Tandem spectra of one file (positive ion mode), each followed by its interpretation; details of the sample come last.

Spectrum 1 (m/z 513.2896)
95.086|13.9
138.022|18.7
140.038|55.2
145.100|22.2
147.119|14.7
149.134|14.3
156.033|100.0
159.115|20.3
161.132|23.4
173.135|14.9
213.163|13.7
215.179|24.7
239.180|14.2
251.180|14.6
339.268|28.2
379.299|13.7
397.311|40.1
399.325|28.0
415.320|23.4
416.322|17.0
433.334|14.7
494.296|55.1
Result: Ion formula probably C27H45O7S+. This ion alone may not settle the call. RT = 309 s

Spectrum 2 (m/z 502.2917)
107.088|4.8
119.087|5.3
176.992|4.6 C3H7NaO5P+
195.003|100.0 C3H9NaO6P+
196.008|5.8
203.179|6.7 C15H23+
308.298|10.2
309.301|5.0
341.306|7.0 C21H41O3+
443.253|8.1 C21H41NaO6P+ (loss of C2H5NO)
461.265|25.9
465.306|14.6
Result: Ion C23H46NNaO7P+, likely [M+Na]+ of C23H46NO7P; structure open. Likely class: Glycerophospholipids. RT = 422 s.
Possible structures for C23H46NO7P [M+Na]+ (probability): GP-NAE 18:1, CCCCCCCCC=CCCCCCCCC(=O)NCCOP(=O)(O)OCC(O)CO (52%); CCCCCCCCC=CCCCCCCCC(=O)C(CN)OP(=O)(O)OCC(O)CO (6%); not listed (42%)

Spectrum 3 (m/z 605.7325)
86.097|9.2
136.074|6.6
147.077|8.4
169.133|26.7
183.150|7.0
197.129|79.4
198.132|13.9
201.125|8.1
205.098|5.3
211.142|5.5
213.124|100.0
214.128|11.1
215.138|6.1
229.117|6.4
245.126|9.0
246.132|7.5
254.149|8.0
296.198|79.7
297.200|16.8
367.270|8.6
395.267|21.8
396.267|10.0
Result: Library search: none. No confident formula. Small ions: 147.077 C5H11N2O3+, 86.097 C5H12N+. RT = 232 s

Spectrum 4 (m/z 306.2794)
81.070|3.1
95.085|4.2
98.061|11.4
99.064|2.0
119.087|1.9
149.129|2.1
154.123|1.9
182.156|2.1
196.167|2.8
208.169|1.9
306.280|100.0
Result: Ion formula probably C20H36NO+. This ion alone may not settle the call. RT = 391 s

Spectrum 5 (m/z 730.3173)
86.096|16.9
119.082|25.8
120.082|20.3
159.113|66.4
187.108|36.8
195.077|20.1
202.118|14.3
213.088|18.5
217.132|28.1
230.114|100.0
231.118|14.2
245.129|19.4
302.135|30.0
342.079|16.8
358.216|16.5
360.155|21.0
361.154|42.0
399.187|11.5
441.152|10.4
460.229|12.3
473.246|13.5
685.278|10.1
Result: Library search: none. No confident formula. Small ions: 159.113 C7H15N2O2+, 119.082 C4H11N2O2+, 86.096 C5H12N+. Often a marker: 86.096 (leucine or isoleucine immonium); isomers are possible. RT = 242 s

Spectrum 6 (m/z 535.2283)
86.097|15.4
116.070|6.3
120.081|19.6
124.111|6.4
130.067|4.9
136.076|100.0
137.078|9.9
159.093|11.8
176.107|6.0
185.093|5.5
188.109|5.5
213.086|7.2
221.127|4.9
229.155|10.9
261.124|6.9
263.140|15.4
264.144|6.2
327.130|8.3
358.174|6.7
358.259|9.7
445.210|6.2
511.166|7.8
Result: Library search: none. No confident formula. Small ions: 136.076 C8H10NO+, 120.081 C8H10N+, 116.070 C5H10NO2+, 86.097 C5H12N+. Often a marker: 136.076 (tyrosine immonium), 120.081 (phenylalanine immonium), 86.097 (leucine or isoleucine immonium); isomers are possible. RT = 253 s

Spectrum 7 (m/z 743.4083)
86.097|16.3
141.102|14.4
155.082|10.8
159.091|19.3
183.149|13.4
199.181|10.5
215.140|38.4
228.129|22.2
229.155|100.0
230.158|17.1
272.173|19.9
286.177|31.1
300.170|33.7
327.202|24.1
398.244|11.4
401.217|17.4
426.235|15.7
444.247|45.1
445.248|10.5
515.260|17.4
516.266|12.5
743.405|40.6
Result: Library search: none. No confident formula. Small ions: 159.091 C10H11N2+, 155.082 C7H11N2O2+. Often a marker: 159.091 (tryptophan immonium); isomers are possible. RT = 249 s

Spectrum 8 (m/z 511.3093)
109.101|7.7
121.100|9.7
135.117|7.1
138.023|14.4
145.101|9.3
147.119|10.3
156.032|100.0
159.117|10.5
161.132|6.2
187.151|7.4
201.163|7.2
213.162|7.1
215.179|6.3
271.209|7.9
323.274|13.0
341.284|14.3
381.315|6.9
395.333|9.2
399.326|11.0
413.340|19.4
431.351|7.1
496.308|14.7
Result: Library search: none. No confident formula. Small ions: 159.117 C12H15+, 145.101 C11H13+, 135.117 C10H15+, 109.101 C8H13+. RT = 347 s

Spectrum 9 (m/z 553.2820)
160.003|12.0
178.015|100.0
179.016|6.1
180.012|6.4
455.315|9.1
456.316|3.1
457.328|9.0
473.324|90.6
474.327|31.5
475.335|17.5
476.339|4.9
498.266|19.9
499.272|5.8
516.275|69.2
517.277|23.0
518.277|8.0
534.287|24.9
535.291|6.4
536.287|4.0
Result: Ion formula probably C27H46NaO8S+. This ion alone may not settle the call. RT = 309 s

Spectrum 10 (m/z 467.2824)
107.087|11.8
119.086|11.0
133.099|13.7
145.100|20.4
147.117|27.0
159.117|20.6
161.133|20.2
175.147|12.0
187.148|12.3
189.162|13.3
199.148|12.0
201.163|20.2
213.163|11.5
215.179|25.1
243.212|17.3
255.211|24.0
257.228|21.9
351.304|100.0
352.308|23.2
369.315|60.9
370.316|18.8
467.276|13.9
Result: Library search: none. No confident formula. Small ions: 161.133 C12H17+, 159.117 C12H15+, 147.117 C11H15+, 119.086 C9H11+. RT = 345 s

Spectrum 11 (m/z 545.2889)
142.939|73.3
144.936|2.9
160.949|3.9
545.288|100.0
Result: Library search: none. Candidate ion formulas, none certain: C28H50O4PS2+ 0.72. The first would be C28H49O4PS2 as [M+H]+. RT = 417 s

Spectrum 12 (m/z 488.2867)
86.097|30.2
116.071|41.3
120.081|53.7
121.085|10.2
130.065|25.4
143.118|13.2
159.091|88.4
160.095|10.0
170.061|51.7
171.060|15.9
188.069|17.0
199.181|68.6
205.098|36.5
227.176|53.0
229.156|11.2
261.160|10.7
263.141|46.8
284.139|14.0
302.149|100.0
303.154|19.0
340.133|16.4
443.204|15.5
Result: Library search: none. No confident formula. Small ions: 143.118 C7H15N2O+, 130.065 C9H8N+, 120.081 C8H10N+, 116.071 C5H10NO2+, 86.097 C5H12N+. Often a marker: 130.065 (indole methylene), 120.081 (phenylalanine immonium), 86.097 (leucine or isoleucine immonium); isomers are possible. RT = 260 s

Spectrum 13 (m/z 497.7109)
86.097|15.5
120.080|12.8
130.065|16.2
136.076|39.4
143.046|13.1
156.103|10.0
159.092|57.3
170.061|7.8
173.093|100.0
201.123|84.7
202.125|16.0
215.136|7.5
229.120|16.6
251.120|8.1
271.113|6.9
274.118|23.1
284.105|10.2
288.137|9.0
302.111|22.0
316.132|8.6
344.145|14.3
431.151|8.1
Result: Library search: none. No confident formula. Small ions: 159.092 C10H11N2+, 156.103 C8H14NO2+, 136.076 C8H10NO+, 130.065 C9H8N+. Often a marker: 159.092 (tryptophan immonium), 136.076 (tyrosine immonium), 130.065 (indole methylene); isomers are possible. RT = 247 s

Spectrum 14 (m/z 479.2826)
109.101|25.0 C8H13+
119.087|13.9 C9H11+
121.102|12.3 C9H13+
133.100|11.7 C10H13+
135.118|22.6
145.102|22.8 C11H13+
147.117|20.4 C11H15+
159.116|24.8 C12H15+
161.132|25.4 C12H17+
173.132|11.8 C13H17+
175.148|15.9 C13H19+
199.149|17.6 C15H19+
201.164|21.6 C15H21+
203.181|11.6
213.163|20.6
215.179|36.5 C16H23+
227.180|18.4 C17H23+
253.196|14.5 C19H25+
381.312|20.4
399.326|100.0 C27H43O2+ (loss of SO3)
400.328|35.5
401.341|57.3
Result: Ion formula probably C27H43O5S+. This ion alone may not settle the call. RT = 327 s

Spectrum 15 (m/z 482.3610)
86.096|10.1 C5H12N+
104.107|100.0 C5H14NO+
109.101|4.9 C8H13+
124.999|34.7 C2H6O4P+
142.938|12.4
147.117|5.6 C11H15+
161.135|5.5
175.147|6.1
184.074|98.2 C5H15NO4P+
185.077|6.2
198.977|5.9
229.197|4.8
306.278|5.9
307.284|18.0
479.236|8.6
480.238|7.2
480.344|12.0
482.359|52.9 precursor
Result: Likely the lipid LPC O-16:0 (C24H52NO6P, [M+H]+). RT = 399 s

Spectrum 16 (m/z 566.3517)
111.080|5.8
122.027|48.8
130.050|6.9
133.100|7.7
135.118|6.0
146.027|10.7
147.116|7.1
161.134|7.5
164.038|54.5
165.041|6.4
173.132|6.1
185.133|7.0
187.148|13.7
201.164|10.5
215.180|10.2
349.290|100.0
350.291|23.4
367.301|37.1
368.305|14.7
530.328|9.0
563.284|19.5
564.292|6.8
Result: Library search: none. No confident formula. Small ions: 173.132 C13H17+, 130.050 C5H8NO3+, 111.080 C7H11O+. RT = 364 s

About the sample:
Organism: Kyphosus
Instrument: maXis
This injection: method: polar C18, ESI positive, DDA, maXis HD; material: gut digesta; gut section: midgut 2; extract: 50% MeOH/H2O
Data set: Fishgut Samples from Kona June 2019
